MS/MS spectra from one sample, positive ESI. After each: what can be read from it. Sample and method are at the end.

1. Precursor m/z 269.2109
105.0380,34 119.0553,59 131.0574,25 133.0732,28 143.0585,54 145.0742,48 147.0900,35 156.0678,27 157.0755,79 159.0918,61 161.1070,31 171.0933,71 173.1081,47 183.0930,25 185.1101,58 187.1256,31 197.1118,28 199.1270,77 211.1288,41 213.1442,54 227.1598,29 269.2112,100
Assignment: No confident match or formula. tR 5.0 min.

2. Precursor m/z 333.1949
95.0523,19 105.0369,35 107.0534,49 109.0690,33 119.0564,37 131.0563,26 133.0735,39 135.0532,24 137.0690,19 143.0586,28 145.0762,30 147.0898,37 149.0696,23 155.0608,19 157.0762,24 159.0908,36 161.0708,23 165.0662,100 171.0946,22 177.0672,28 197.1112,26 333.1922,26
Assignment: Low-mass fragments fit 157.0762 C10H9N2+, 155.0608 C10H7N2+, 145.0762 C9H9N2+. tR 4.7 min.

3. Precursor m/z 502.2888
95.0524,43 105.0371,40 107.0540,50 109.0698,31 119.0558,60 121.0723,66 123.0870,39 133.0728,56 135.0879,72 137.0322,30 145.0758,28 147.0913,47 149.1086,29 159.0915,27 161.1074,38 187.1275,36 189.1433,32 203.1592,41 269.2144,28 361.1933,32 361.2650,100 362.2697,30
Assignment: Low-mass fragments fit 161.1074 C10H13N2+, 159.0915 C10H11N2+, 147.0913 C9H11N2+, 145.0758 C9H9N2+. tR 4.9 min.

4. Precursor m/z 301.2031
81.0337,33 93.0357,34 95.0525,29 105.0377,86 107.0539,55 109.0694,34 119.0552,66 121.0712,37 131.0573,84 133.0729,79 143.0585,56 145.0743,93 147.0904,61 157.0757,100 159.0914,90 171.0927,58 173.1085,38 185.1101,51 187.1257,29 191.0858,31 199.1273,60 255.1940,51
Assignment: Low-mass fragments fit 159.0914 C10H11N2+, 157.0757 C10H9N2+, 81.0337 C5H5O+. tR 4.9 min.

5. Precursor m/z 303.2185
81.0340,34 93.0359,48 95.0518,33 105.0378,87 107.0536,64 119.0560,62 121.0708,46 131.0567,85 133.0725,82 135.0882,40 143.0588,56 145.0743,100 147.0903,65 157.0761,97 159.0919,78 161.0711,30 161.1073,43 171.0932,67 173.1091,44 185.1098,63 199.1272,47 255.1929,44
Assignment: Low-mass fragments fit 161.1073 C10H13N2+, 159.0919 C10H11N2+, 157.0761 C10H9N2+, 81.0340 C5H5O+. tR 4.9 min.

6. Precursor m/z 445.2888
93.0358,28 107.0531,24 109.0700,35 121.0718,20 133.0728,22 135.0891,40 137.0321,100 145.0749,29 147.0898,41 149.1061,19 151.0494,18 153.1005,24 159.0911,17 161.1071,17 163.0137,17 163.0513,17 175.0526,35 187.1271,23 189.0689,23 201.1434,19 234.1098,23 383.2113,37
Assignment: Low-mass fragments fit 161.1071 C10H13N2+, 159.0911 C10H11N2+. tR 4.2 min.

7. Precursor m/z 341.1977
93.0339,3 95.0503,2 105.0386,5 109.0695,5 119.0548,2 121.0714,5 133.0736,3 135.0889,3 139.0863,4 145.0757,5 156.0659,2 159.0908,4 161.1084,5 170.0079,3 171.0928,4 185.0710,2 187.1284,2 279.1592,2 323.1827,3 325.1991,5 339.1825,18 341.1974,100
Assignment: Low-mass fragments fit 145.0757 C9H9N2+, 139.0863 C7H11N2O+, 93.0339 C6H5O+. tR 4.7 min.

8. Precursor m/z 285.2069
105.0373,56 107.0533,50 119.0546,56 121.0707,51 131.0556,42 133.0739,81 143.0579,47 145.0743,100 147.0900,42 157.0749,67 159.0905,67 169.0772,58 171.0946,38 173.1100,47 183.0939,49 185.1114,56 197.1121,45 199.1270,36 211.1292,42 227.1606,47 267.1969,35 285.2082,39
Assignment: Mass differences fit H2O to 267.1969. tR 4.5 min.

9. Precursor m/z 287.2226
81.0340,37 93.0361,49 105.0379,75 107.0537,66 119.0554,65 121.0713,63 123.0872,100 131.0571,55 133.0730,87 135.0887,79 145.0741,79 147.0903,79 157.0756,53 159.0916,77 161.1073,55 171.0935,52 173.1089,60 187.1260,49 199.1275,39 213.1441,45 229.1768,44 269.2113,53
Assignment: Mass differences fit H2O to 269.2113. Low-mass fragments fit 161.1073 C10H13N2+, 159.0916 C10H11N2+, 157.0756 C10H9N2+, 81.0340 C5H5O+. tR 4.9 min.

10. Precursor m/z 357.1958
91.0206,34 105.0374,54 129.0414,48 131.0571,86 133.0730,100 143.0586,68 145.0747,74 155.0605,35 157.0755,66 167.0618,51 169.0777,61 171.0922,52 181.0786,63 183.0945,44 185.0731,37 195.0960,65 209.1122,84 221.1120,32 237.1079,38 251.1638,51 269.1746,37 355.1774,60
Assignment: Low-mass fragments fit 171.0922 C11H11N2+, 157.0755 C10H9N2+. tR 4.5 min.

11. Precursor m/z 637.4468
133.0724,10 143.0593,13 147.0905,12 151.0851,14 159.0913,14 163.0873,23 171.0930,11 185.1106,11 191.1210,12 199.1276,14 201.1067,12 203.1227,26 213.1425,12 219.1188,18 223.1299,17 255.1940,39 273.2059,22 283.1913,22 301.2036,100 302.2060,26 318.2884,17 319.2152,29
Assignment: Ion formula probably C40H61O6+. Some main peaks are unassigned, so the spectrum may be mixed. tR 4.6 min.

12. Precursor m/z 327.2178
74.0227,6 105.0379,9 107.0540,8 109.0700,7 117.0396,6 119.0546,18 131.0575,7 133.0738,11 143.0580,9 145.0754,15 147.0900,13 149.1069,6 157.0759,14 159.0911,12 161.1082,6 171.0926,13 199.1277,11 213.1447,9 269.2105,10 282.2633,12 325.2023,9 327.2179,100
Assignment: Low-mass fragments fit 159.0911 C10H11N2+, 157.0759 C10H9N2+, 149.1069 C9H13N2+. tR 5.0 min.

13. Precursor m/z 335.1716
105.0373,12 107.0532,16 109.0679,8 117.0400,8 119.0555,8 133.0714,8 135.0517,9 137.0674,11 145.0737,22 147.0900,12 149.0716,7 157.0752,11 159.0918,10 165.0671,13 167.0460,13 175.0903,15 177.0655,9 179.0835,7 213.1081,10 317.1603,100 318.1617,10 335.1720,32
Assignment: Mass differences fit H2O to 317.1603. Low-mass fragments fit 159.0918 C10H11N2+. Ranked ion formulas (unconfirmed): C16H23N4O4+ (41% of fragment height). tR 4.5 min.

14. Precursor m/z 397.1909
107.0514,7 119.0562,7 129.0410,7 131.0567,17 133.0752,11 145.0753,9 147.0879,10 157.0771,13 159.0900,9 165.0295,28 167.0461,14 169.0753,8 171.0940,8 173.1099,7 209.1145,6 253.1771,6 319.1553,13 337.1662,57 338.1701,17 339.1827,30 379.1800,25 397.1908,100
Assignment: Mass differences fit H2O to 379.1800. tR 4.2 min.

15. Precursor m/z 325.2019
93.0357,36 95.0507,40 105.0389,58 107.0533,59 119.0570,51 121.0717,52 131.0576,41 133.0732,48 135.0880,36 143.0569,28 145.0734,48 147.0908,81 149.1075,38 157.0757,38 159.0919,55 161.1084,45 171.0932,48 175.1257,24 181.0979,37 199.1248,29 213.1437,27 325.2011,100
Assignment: Low-mass fragments fit 159.0919 C10H11N2+, 157.0757 C10H9N2+, 149.1075 C9H13N2+. tR 4.9 min.

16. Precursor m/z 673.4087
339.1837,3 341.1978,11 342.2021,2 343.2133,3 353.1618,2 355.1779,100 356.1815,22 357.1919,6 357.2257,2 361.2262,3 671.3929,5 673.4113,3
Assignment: Ion formula probably C40H58NaO7+. This ion alone may not settle the call. tR 4.7 min.

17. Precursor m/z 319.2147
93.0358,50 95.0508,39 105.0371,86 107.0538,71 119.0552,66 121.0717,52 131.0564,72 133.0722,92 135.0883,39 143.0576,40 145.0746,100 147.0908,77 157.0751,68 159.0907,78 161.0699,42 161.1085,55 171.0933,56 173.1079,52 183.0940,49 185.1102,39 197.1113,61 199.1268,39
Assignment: Low-mass fragments fit 173.1079 C11H13N2+. tR 4.8 min.

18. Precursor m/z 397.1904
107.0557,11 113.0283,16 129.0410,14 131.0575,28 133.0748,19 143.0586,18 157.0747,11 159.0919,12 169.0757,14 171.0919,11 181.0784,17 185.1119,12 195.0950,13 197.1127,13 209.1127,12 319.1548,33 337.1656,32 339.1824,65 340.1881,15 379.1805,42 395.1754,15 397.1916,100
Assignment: Low-mass fragments fit 171.0919 C11H11N2+, 159.0919 C10H11N2+. tR 4.5 min.

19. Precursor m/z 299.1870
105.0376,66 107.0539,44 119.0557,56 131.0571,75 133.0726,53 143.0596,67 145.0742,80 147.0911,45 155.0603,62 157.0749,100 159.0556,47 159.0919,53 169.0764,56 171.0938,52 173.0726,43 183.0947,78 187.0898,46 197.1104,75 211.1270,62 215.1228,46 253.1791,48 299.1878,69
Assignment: Low-mass fragments fit 169.0764 C11H9N2+, 159.0919 C10H11N2+, 147.0911 C9H11N2+. tR 4.4 min.

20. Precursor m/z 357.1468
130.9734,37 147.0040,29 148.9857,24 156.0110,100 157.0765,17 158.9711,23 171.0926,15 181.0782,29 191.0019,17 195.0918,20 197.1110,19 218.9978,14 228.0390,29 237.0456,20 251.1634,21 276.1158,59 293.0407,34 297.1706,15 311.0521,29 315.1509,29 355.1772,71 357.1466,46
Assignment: Low-mass fragments fit 157.0765 C10H9N2+. tR 4.1 min.

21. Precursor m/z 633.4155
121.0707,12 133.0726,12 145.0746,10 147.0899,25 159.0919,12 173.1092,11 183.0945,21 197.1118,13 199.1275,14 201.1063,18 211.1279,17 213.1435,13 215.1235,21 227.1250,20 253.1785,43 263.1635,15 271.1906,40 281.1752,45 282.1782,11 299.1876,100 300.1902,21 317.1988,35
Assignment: Composition C40H57O6+; not identified further. This ion alone may not settle the call. tR 4.4 min.

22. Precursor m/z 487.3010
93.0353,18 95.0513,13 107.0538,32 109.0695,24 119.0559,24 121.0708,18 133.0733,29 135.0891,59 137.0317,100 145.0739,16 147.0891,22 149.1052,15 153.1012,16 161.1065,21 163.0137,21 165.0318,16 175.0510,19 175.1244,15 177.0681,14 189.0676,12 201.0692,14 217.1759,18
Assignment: Unknown. tR 4.8 min.

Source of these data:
Species: Sarcophyton glaucum
Acquired on: maXis
Run details: material: soft coral crude extract; method: C18 reverse phase, ESI positive, maXis; extract: dichloromethane-methanol (1:1); strain: S. glaucum clade F; latitude and longitude as deposited: 7.70 N, 134.56 E
Dataset: Sarcophyton coral samples from Palau
Tags: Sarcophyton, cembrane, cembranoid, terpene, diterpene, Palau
